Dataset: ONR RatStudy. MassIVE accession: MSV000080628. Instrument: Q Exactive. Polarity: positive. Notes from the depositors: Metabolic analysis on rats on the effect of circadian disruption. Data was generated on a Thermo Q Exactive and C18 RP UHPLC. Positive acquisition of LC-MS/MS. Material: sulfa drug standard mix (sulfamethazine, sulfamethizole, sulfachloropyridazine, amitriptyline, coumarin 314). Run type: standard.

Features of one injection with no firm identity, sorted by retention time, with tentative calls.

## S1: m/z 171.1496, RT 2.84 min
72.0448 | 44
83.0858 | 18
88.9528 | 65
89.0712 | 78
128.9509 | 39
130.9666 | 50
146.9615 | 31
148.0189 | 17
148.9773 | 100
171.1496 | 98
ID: Best ion formula, uncertain: C9H19N2O+. This scan alone may not settle the call. Some main peaks are unassigned, so the spectrum may be mixed.

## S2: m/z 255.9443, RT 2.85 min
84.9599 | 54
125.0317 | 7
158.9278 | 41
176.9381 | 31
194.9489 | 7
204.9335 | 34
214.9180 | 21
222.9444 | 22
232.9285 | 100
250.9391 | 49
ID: Likely inorganic or metal-containing ion. Confidence 0.80.

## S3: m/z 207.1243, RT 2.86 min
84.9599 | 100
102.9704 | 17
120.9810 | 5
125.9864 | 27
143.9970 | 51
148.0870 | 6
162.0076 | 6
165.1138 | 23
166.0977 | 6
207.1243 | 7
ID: Best ion formula, uncertain: C10H15N4O+. This spectrum alone may not be enough to confirm it. Some main peaks are unassigned, so the spectrum may be mixed.

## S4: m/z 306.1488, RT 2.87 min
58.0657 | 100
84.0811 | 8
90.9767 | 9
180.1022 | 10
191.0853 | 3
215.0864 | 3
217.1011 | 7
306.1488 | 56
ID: Best ion formula, uncertain: C20H20NO2+. Confidence 0.57.
Peak formulas, by exact mass: m/z 58.0657 C3H8N+ | m/z 84.0811 C5H10N+ | m/z 180.1022 C10H14NO2+ | m/z 217.1011 C17H13+ | m/z 306.1488 C20H20NO2+ precursor

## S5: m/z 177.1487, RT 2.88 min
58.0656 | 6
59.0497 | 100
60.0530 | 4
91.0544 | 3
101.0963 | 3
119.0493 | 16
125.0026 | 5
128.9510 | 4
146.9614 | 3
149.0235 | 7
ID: C9H21O3+; most likely C9H20O3 as [M+H]+. No structure assigned. Class: Organooxygen compounds. Confidence 0.80.
Peak formulas, by exact mass: m/z 59.0497 C3H7O+
Ranked candidates for C9H20O3 [M+H]+: 0.21 1-(1-propoxypropan-2-yloxy)propan-2-ol, CCCOCC(C)OCC(C)O | 0.79 other

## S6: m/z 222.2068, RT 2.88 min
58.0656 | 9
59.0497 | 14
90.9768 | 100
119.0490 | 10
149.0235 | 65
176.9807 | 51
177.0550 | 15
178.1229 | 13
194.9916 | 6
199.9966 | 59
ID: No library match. No formula scored well.

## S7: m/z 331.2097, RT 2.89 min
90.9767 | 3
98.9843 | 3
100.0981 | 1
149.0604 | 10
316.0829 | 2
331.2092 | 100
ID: The ion is C15H32NaO6+. Another ion of the same compound would help confirm this.

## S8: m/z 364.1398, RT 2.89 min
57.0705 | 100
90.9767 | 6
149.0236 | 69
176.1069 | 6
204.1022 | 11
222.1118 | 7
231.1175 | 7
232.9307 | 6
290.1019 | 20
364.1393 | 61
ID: Best ion formula, uncertain: C18H22NO7+. Another ion of the same compound would help confirm this. Confidence 0.85.
Peak formulas, by exact mass: m/z 57.0705 C4H9+ | m/z 149.0236 C8H5O3+ | m/z 176.1069 C11H14NO+ | m/z 204.1022 C12H14NO2+ | m/z 222.1118 C12H16NO3+ | m/z 290.1019 C15H16NO5+ | m/z 364.1393 C18H22NO7+ precursor

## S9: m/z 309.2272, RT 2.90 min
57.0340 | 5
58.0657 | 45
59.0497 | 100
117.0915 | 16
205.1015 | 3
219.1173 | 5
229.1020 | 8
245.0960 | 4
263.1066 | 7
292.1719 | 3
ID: Best ion formula, uncertain: C15H33O6+. Another ion of the same compound would help confirm this. Confidence 0.80.
Peak formulas, by exact mass: m/z 57.0340 C3H5O+ | m/z 59.0497 C3H7O+ | m/z 117.0915 C6H13O2+

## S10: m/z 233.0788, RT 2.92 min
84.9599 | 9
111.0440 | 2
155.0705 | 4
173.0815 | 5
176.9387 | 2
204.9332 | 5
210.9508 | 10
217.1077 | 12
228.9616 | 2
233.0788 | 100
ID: Best ion formula, uncertain: C11H14NaO4+. This scan alone may not settle the call.

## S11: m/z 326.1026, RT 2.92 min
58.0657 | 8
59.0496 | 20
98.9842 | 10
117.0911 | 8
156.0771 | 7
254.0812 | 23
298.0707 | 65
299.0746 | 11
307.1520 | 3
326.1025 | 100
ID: C18H16NO5+; most likely C18H15NO5 as [M+H]+. No structure assigned. Confidence 0.78.
Peak formulas, by exact mass: m/z 58.0657 C3H8N+ | m/z 59.0496 C3H7O+ | m/z 254.0812 C15H12NO3+ | m/z 298.0707 C16H12NO5+ | m/z 326.1025 C18H16NO5+ precursor

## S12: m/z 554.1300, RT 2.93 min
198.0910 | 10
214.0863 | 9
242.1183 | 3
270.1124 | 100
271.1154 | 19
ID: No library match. Candidate ion formulas, none certain: C27H24NO12+ 0.27.

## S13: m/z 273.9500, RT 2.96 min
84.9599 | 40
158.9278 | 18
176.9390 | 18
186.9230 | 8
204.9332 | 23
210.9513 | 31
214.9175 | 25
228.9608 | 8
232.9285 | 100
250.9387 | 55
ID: Likely inorganic or metal-containing ion. Confidence 0.80.

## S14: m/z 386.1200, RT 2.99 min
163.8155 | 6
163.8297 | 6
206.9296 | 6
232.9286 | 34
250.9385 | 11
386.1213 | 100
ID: Best ion formula, uncertain: C18H21NNaO7+. Another ion of the same compound would help confirm this.

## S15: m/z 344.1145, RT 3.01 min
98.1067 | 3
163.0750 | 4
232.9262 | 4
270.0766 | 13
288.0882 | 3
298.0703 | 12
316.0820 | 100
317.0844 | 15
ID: C18H18NO6+; most likely C18H17NO6 as [M+H]+. No structure assigned. Confidence 0.76.
Peak formulas, by exact mass: m/z 270.0766 C15H12NO4+ | m/z 298.0703 C16H12NO5+ | m/z 316.0820 C16H14NO6+

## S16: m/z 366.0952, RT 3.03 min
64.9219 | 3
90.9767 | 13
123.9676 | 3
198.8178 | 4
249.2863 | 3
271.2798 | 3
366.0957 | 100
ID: Best ion formula, uncertain: C18H17NNaO6+. Another ion of the same compound would help confirm this.

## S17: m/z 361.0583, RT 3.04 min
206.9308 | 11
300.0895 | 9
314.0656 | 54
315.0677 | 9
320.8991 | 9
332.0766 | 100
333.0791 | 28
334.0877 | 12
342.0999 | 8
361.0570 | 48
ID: The ion is C13H14N4NaO5S+. Another ion of the same compound would help confirm this. Some main peaks are unassigned, so the spectrum may be mixed.

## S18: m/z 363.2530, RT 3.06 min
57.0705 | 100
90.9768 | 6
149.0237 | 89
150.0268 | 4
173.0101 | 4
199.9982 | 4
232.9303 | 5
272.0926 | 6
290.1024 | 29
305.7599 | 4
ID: C22H35O4+; most likely C22H34O4 as [M+H]+. No structure assigned. This scan alone may not settle the call. Confidence 0.77.
Peak formulas, by exact mass: m/z 57.0705 C4H9+ | m/z 149.0237 C8H5O3+

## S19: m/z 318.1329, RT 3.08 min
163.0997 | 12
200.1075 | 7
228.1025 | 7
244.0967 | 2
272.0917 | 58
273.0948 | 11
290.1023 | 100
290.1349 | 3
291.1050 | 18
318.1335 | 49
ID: C17H20NO5+; most likely C17H19NO5 as [M+H]+. No structure assigned. Confidence 0.88.
Peak formulas, by exact mass: m/z 200.1075 C13H14NO+ | m/z 228.1025 C14H14NO2+ | m/z 272.0917 C15H14NO4+ | m/z 290.1023 C15H16NO5+ | m/z 318.1335 C17H20NO5+ precursor

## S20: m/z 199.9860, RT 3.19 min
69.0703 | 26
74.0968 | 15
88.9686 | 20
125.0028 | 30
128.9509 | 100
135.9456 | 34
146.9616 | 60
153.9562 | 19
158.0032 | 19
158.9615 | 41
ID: Likely inorganic or metal-containing ion. Confidence 0.80.

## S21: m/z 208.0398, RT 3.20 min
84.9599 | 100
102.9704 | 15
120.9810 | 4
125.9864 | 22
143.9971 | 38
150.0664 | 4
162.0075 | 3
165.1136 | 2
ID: Reads as calcium adduct ion (CaC7H10N3O2+). Confidence 0.80.

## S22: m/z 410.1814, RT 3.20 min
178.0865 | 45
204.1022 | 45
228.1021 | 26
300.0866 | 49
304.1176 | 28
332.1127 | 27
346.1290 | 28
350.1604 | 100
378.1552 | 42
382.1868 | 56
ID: C20H28NO8+; most likely C20H27NO8 as [M+H]+. No structure assigned. Confidence 0.85.
Peak formulas, by exact mass: m/z 178.0865 C10H12NO2+ | m/z 204.1022 C12H14NO2+ | m/z 228.1021 C14H14NO2+ | m/z 304.1176 C16H18NO5+ | m/z 332.1127 C17H18NO6+ | m/z 346.1290 C18H20NO6+ | m/z 350.1604 C18H24NO6+ | m/z 378.1552 C19H24NO7+ | m/z 382.1868 C19H28NO7+

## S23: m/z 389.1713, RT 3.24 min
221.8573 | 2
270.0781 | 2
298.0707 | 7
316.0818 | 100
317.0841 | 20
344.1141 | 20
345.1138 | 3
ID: Best ion formula, uncertain: C20H25N2O6+. Confidence 0.55.
Peak formulas, by exact mass: m/z 316.0818 C16H14NO6+ | m/z 344.1141 C18H18NO6+

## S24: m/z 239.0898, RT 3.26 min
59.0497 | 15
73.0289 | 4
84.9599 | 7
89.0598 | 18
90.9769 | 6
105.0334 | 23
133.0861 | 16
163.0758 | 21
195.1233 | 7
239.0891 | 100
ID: Tentatively Lactone G (AA-DEG), O=C1CCCCC(=O)OCCOCCO1 (C10H16O5, [M+Na]+). Another ion of the same compound would help confirm this. Confidence 0.58.
Peak formulas, by exact mass: m/z 59.0497 C3H7O+ | m/z 73.0289 C3H5O2+ | m/z 89.0598 C4H9O2+ | m/z 105.0334 C7H5O+ | m/z 133.0861 C6H13O3+ | m/z 163.0758 C10H11O2+ | m/z 239.0891 C10H16NaO5+ precursor

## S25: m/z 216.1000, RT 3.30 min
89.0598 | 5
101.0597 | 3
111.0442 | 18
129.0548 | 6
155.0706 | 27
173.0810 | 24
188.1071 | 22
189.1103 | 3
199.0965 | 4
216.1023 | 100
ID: Best ion formula, uncertain: C13H14NO2+.

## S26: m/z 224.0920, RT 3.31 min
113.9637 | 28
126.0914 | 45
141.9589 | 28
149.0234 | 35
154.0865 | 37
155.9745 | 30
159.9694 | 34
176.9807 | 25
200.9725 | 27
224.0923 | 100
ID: C11H14NO4+; most likely C11H13NO4 as [M+H]+. No structure assigned.

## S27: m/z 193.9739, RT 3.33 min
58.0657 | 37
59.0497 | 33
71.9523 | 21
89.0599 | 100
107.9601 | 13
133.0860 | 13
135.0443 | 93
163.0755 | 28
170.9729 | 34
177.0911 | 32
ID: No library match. No formula scored well.

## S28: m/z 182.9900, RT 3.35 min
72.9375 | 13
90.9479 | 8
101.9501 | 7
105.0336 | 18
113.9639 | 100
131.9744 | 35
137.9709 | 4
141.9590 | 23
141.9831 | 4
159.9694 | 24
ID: Likely inorganic or metal-containing ion. Confidence 0.80.

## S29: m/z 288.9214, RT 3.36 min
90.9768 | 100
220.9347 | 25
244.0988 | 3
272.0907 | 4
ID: Likely inorganic or metal-containing ion. Confidence 0.80.

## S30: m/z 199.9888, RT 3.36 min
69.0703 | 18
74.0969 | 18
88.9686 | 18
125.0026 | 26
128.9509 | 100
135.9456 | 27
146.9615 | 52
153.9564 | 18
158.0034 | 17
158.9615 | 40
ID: Likely inorganic or metal-containing ion. Confidence 0.80.
